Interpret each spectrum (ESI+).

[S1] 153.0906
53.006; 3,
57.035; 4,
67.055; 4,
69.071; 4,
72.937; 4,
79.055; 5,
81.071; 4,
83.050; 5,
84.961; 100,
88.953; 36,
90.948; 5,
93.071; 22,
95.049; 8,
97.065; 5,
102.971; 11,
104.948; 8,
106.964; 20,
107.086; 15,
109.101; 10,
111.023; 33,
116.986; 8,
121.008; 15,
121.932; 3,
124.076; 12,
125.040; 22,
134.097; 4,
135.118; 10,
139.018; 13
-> Ion C9H13O2+, likely [M+H]+ of C9H12O2; structure open. Much of the strong signal is not assigned to this ion. Retention time: 7.3 min. CE 30.

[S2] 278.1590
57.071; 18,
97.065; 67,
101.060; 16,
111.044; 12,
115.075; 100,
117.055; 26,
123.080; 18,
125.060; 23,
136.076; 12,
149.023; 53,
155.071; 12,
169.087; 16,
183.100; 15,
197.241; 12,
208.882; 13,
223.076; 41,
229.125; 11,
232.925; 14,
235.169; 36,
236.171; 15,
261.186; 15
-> Ion C12H24NO6+, likely [M+NH4]+ of C12H20O6; structure open. A better scan would help confirm this. Confidence 0.86. Retention time: 7.3 min. CE 30.
Peak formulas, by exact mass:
- 169.087 C9H13O3+
- 125.060 C7H9O2+
- 123.080 C8H11O+
- 117.055 C5H9O3+
- 115.075 C6H11O2+
- 111.044 C6H7O2+
- 101.060 C5H9O2+
- 97.065 C6H9O+
- 57.071 C4H9+

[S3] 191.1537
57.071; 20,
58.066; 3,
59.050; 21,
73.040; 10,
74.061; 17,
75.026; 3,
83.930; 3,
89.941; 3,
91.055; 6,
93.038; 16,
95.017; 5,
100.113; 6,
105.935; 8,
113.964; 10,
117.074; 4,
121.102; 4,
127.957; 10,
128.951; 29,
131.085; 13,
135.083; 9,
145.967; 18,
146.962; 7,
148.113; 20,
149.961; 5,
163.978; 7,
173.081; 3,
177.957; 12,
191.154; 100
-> By mass alone: 148.113 C10H14N+. Retention time: 7.3 min. CE 30.

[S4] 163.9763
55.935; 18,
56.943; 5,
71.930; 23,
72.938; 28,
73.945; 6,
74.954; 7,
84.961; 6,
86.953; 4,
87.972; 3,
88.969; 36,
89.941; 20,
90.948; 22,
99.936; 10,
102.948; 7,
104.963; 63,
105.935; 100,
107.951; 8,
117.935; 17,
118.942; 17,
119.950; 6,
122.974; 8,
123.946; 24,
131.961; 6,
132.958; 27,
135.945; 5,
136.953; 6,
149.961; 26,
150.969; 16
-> Reads as inorganic or metal-containing ion. Confidence 0.80. Retention time: 7.3 min. CE 30.

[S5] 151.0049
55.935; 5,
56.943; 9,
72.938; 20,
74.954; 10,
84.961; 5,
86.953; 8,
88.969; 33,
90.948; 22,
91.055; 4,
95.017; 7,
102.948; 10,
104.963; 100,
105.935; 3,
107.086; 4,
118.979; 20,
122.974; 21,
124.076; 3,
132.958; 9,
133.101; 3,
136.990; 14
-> Reads as inorganic or metal-containing ion. Confidence 0.80. Retention time: 7.3 min. CE 30.

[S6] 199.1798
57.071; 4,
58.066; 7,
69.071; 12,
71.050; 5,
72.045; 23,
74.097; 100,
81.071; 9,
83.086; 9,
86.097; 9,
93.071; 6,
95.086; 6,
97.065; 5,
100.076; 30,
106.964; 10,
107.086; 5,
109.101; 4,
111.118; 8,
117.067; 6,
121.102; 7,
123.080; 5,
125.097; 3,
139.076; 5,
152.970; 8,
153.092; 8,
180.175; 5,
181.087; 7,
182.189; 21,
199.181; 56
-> Ion C11H23N2O+, likely [M+H]+ of C11H22N2O; structure open. Confidence 0.75. Retention time: 7.3 min. CE 30.
Peak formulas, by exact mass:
- 199.181 C11H23N2O+ precursor
- 121.102 C9H13+ (loss of C2H10N2O)
- 111.118 C8H15+ (loss of C3H8N2O)
- 107.086 C8H11+ (loss of C3H12N2O)
- 100.076 C5H10NO+ (loss of C6H13N)
- 97.065 C6H9O+
- 95.086 C7H11+
- 93.071 C7H9+
- 86.097 C5H12N+
- 83.086 C6H11+
- 81.071 C6H9+
- 74.097 C4H12N+
- 72.045 C3H6NO+
- 71.050 C4H7O+
- 69.071 C5H9+
- 58.066 C3H8N+
- 57.071 C4H9+

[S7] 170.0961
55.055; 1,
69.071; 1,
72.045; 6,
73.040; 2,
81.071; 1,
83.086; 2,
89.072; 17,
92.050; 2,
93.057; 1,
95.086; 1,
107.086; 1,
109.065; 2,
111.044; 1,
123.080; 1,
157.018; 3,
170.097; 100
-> Ion formula C12H12N+; adduct and structure open. Retention time: 7.3 min. CE 30.

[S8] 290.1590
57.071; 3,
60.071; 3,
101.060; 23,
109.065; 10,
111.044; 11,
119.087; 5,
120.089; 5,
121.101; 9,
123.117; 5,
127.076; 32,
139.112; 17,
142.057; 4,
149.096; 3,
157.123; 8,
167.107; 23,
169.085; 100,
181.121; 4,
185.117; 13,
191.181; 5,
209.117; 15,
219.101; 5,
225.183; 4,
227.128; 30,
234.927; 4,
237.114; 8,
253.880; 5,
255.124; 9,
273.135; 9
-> Ion C13H24NO6+, likely [M+NH4]+ of C13H20O6; structure open. Confidence 0.91. Retention time: 7.3 min. CE 30.
Peak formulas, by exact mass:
- 273.135 C13H21O6+ (loss of NH3)
- 255.124 C13H19O5+ (loss of H2O + NH3)
- 227.128 C12H19O4+ (loss of CH5NO2)
- 209.117 C12H17O3+ (loss of CH7NO3)
- 167.107 C10H15O2+
- 157.123 C9H17O2+
- 139.112 C9H15O+
- 127.076 C7H11O2+
- 123.117 C9H15+
- 121.101 C9H13+
- 119.087 C9H11+
- 111.044 C6H7O2+
- 109.065 C7H9O+
- 101.060 C5H9O2+
Possible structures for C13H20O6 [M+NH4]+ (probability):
- 6,8-dioxotridecanedioic acid, O=C(O)CCCCC(=O)CC(=O)CCCCC(=O)O, p=0.05
- CCC1CC(=O)OC(C)CC(=O)OC(C)CC(=O)O1, p=0.03
- CC(C)(CC(=O)CC(=O)CC(C)(C)C(=O)O)C(=O)O (in silico), p=0.03
- none of these, p=0.89

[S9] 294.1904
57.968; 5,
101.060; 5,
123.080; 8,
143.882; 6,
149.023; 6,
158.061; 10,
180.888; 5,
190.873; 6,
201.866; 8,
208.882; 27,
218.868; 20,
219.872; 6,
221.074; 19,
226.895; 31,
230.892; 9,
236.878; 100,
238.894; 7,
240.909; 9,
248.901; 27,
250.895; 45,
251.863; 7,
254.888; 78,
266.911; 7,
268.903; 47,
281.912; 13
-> Reads as inorganic or metal-containing ion. Confidence 0.80. Retention time: 7.2 min. CE 30.

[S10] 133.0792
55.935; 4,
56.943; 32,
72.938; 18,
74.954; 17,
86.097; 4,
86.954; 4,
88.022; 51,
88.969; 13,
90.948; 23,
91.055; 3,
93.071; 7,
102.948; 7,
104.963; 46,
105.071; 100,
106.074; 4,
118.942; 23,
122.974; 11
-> Ion formula probably C5H13N2S+. Much of the strong signal is not assigned to this ion. Retention time: 7.3 min. CE 30.

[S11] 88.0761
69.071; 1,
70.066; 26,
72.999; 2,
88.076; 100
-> Ion formula C4H10NO+; adduct and structure open. Confidence 0.92. Retention time: 7.3 min. CE 30.
Peak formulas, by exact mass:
- 88.076 C4H10NO+ precursor
- 70.066 C4H8N+ (loss of H2O)
Possible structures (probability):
- Diethanolamine, OCCNCCO as [M+H-H2O]+, p=0.28
- 1,2-dimethylaziridin-2-ol, CN1CC1(C)O as [M+H]+, p=0.05
- 2-(1-Aziridinyl)ethanol, OCCN1CC1 as [M+H]+, p=0.04
- none of these, p=0.63

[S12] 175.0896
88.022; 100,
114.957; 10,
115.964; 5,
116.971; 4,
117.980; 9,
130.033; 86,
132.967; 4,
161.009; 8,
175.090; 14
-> Ion C7H15N2OS+, likely [M+H]+ of C7H14N2OS; structure open. Confidence 0.89. Retention time: 7.3 min. CE 30.
Peak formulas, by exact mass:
- 175.090 C7H15N2OS+ precursor
- 130.033 C5H8NOS+ (loss of C2H7N)
- 88.022 C3H6NS+ (loss of C4H9NO)
Possible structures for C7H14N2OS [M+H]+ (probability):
- N,N-dimethylmorpholine-4-carbothioamide, CN(C)C(=S)N1CCOCC1, p=0.37
- none of these, p=0.63

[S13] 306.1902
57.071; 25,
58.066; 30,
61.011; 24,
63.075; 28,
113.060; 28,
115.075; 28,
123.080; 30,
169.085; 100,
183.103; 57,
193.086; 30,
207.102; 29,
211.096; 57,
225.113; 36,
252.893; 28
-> Ion formula C14H28NO6+; adduct and structure open. This ion alone may not settle the call. Retention time: 7.3 min. CE 30.

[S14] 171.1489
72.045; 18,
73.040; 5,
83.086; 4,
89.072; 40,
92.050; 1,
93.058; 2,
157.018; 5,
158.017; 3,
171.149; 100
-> [M+H]+ of C9H18N2O; best candidate, uncertain: 3-Cyclohexyl-1,1-dimethylurea, CN(C)C(=O)NC1CCCCC1. Confidence 0.64. Retention time: 7.3 min. CE 30.
Peak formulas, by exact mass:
- 171.149 C9H19N2O+ precursor
- 89.072 C3H9N2O+ (loss of C6H10)
- 83.086 C6H11+ (loss of C3H8N2O)
- 73.040 C2H5N2O+ (loss of C7H14)
- 72.045 C3H6NO+ (loss of C6H13N)
Possible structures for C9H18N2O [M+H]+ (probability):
- 3-Cyclohexyl-1,1-dimethylurea, CN(C)C(=O)NC1CCCCC1, p=0.64
- none of these, p=0.36

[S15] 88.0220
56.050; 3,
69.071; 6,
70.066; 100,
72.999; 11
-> No confident match or formula. Retention time: 7.3 min. CE 30.

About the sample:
Organism or sample type: Homo sapiens
Acquired on: Agilent 6545 QTOF
Sample metadata: strain: MDA-MB-231; material: breast cancer cells; extract: 80% methanol; genotype: KDM2B knockdown (shKDM2B); chromatography: Reversed phase; Agilent InfityLab Poroshell 120 SB-C18 (100 x 2.1mm, 2.7um)
Study: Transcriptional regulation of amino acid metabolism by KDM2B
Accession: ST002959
